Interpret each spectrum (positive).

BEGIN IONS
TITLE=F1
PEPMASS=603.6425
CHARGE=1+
603.6429 100 precursor
109.1010 69 C8H13+
123.1166 69 C9H15+
95.0855 45 C7H11+
97.1011 39 C7H13+
137.1321 37 C10H17+
111.1166 32 C8H15+
151.1477 27 C11H19+
165.1633 23 C12H21+
125.1321 17 C9H17+
99.0803 15 C6H11O+
141.1271 9 C9H17O+
121.1009 8 C9H13+
183.1739 8 C12H23O+
179.1788 7 C13H23+
113.0960 7 C7H13O+
267.2675 7 C18H35O+
225.2204 7 C15H29O+
135.1165 7 C10H15+
253.2518 7 C17H33O+
295.2988 6 C20H39O+
335.3499 6
334.3458 6
505.5320 6 C35H69O+ (loss of C7H14)
127.1114 6 C8H15O+
169.1582 6 C11H21O+
211.2048 6 C14H27O+
309.3147 5 C21H41O+
337.3448 5 C23H45O+
193.1944 5 C14H25+
239.2356 5 C16H31O+
393.4077 5 C27H53O+
197.0805 5
348.3612 5
207.2103 5 C15H27+
323.3303 5 C22H43O+
END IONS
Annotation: Best ion formula, uncertain: C42H83O+. tR 4161 s.

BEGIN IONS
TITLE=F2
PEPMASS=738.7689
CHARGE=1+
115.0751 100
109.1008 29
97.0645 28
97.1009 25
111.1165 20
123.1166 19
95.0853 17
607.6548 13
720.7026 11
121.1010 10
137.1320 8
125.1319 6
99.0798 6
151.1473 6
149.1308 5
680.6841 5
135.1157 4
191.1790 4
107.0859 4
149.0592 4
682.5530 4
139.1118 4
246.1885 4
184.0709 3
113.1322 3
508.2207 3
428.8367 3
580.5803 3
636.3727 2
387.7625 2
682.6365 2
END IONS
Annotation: Low-mass fragments fit 137.1320 C10H17+, 125.1319 C9H17+, 123.1166 C9H15+, 121.1010 C9H13+, 111.1165 C8H15+, 109.1008 C8H13+, 97.1009 C7H13+, 95.0853 C7H11+. Candidate ion formulas, none certain: C48H100NO3+ (87% of fragment height). tR 4159 s.

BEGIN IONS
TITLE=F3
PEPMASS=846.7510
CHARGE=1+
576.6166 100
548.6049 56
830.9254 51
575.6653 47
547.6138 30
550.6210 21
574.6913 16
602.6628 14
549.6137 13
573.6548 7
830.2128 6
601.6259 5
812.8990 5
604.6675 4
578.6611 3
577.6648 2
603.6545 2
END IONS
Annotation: Ion formula C53H100NO6+; adduct and structure open. A better scan would help confirm this. tR 4181 s.

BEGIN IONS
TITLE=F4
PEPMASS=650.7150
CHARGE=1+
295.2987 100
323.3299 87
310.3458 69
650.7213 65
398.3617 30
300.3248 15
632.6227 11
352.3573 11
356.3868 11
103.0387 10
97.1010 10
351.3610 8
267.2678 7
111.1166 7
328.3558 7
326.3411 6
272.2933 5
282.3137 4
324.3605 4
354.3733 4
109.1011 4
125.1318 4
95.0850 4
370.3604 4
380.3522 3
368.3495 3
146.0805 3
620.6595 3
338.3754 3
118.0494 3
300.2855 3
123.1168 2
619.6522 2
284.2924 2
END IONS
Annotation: Low-mass fragments fit 111.1166 C8H15+, 103.0387 C4H7O3+, 97.1010 C7H13+. Candidate ion formulas, none certain: C44H92NO+ (84% of fragment height). tR 4196 s.

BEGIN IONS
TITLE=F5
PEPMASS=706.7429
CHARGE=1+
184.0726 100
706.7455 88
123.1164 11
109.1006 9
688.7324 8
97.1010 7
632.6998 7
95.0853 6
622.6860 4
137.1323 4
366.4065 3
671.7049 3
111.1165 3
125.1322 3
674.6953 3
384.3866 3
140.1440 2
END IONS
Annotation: Low-mass fragments fit 123.1164 C9H15+, 109.1006 C8H13+, 97.1010 C7H13+, 95.0853 C7H11+. tR 4170 s.

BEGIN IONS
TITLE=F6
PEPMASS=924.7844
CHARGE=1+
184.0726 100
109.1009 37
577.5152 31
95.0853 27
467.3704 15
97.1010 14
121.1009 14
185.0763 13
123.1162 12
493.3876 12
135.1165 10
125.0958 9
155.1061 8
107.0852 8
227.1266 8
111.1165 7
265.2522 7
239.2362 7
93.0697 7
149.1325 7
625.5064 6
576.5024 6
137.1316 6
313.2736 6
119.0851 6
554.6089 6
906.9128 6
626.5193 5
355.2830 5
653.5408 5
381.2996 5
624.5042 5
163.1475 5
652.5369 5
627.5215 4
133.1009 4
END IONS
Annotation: Low-mass fragments fit 149.1325 C11H17+, 135.1165 C10H15+, 123.1162 C9H15+, 121.1009 C9H13+, 119.0851 C9H11+, 111.1165 C8H15+, 109.1009 C8H13+, 107.0852 C8H11+, 97.1010 C7H13+, 95.0853 C7H11+, 93.0697 C7H9+. tR 4171 s.

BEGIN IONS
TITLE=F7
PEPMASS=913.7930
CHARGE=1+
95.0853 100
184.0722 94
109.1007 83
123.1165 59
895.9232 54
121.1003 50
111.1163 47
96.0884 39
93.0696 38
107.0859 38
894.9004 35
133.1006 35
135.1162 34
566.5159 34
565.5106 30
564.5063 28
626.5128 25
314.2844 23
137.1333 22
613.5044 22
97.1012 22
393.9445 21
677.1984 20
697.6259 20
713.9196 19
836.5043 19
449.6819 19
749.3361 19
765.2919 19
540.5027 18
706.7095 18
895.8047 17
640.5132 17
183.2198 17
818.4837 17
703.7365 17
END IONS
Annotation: Low-mass fragments fit 137.1333 C10H17+, 135.1162 C10H15+, 133.1006 C10H13+, 123.1165 C9H15+, 111.1163 C8H15+, 109.1007 C8H13+, 107.0859 C8H11+, 97.1012 C7H13+, 95.0853 C7H11+, 93.0696 C7H9+. tR 4204 s.

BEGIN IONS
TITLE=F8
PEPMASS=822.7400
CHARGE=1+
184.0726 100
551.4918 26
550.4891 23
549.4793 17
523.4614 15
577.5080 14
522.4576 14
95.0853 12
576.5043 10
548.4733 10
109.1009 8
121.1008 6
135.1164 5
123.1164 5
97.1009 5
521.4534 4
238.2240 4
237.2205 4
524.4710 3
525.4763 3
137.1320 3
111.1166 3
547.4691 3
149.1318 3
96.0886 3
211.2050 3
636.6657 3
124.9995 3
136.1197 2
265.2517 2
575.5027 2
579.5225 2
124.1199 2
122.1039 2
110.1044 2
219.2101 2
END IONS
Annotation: Low-mass fragments fit 135.1164 C10H15+, 123.1164 C9H15+, 121.1008 C9H13+, 109.1009 C8H13+, 95.0853 C7H11+. tR 4179 s.

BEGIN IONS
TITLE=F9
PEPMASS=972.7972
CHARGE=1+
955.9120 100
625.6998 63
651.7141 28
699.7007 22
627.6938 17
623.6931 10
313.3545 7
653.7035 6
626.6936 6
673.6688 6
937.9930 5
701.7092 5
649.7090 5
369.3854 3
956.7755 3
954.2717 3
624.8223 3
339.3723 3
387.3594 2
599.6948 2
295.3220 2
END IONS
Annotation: Best ion formula, uncertain: C63H106NO6+. tR 4174 s.

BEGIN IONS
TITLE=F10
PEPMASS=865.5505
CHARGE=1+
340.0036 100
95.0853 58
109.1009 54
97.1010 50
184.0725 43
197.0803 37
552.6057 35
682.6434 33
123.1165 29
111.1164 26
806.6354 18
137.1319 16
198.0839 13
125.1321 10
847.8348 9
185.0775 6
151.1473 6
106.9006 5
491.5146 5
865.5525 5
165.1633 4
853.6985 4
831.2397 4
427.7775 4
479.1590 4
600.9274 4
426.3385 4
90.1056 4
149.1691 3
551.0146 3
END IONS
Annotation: Low-mass fragments fit 137.1319 C10H17+, 125.1321 C9H17+, 123.1165 C9H15+, 111.1164 C8H15+, 109.1009 C8H13+, 97.1010 C7H13+, 95.0853 C7H11+. tR 4174 s.

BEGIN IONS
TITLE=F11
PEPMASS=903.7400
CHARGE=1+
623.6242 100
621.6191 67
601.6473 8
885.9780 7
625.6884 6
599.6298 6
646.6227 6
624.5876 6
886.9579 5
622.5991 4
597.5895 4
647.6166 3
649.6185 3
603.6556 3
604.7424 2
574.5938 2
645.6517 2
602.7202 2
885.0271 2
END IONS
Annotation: Best ion formula, uncertain: C57H100NaO6+. A better scan would help confirm this. tR 4204 s.

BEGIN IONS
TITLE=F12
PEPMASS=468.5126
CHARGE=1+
356.3878 100 C23H50NO+ (loss of C8H16)
338.3775 76 C23H48N+ (loss of C8H18O)
340.3929 35 C23H50N+ (loss of C8H16O)
468.5128 12 precursor
272.2943 11 C17H38NO+ (loss of C14H28)
282.3150 10 C19H40N+ (loss of C12H26O)
412.4505 10 C27H58NO+ (loss of C4H8)
424.4864 3
324.3614 3
268.2997 2
212.2364 2
296.3308 2
100.1120 2
END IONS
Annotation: Best ion formula, uncertain: C31H66NO+. tR 4190 s.

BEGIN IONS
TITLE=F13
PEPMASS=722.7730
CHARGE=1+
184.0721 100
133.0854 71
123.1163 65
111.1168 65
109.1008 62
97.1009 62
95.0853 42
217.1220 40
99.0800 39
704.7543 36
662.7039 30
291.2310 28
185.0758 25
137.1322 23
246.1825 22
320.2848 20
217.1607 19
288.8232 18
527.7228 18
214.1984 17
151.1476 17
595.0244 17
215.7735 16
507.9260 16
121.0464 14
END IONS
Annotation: Low-mass fragments fit 151.1476 C11H19+, 137.1322 C10H17+, 123.1163 C9H15+, 111.1168 C8H15+, 109.1008 C8H13+, 97.1009 C7H13+, 95.0853 C7H11+. tR 4179 s.

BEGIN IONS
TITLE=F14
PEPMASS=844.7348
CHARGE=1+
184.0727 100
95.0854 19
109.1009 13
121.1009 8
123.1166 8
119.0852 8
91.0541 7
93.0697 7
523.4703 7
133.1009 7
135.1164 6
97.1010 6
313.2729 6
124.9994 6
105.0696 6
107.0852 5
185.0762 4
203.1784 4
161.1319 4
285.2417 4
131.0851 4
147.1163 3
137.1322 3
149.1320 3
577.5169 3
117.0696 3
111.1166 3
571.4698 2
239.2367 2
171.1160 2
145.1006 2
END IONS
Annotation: Low-mass fragments fit 135.1164 C10H15+, 133.1009 C10H13+, 123.1166 C9H15+, 121.1009 C9H13+, 119.0852 C9H11+, 109.1009 C8H13+, 107.0852 C8H11+, 105.0696 C8H9+, 97.1010 C7H13+, 95.0854 C7H11+, 93.0697 C7H9+, 91.0541 C7H7+. tR 4170 s.

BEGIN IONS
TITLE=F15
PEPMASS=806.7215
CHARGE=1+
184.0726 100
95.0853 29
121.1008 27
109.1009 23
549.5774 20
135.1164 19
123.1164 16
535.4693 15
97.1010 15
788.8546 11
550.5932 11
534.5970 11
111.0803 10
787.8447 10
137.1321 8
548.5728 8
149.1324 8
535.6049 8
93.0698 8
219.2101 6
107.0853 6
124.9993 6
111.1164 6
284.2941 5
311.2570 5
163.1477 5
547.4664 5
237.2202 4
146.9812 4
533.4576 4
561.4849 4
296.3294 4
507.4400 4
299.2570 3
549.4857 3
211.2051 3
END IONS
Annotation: Low-mass fragments fit 149.1324 C11H17+, 137.1321 C10H17+, 135.1164 C10H15+, 123.1164 C9H15+, 121.1008 C9H13+, 111.1164 C8H15+, 109.1009 C8H13+, 107.0853 C8H11+, 97.1010 C7H13+, 95.0853 C7H11+, 93.0698 C7H9+. tR 4160 s.

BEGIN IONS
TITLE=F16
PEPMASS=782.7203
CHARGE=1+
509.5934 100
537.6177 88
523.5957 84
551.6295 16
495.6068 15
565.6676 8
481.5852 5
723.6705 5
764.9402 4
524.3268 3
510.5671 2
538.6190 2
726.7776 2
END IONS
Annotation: Best ion formula, uncertain: C48H96NO6+. A better scan would help confirm this. tR 4195 s.

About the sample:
Organism or sample type: Homo sapiens
MS platform: LTQ Orbitrap Velos
Preparation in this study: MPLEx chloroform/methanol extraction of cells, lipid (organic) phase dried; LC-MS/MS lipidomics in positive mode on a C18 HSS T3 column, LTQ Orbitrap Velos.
Material: primary lung fibroblasts
Time: 12 h
Treatment: mock infection (control)
Method: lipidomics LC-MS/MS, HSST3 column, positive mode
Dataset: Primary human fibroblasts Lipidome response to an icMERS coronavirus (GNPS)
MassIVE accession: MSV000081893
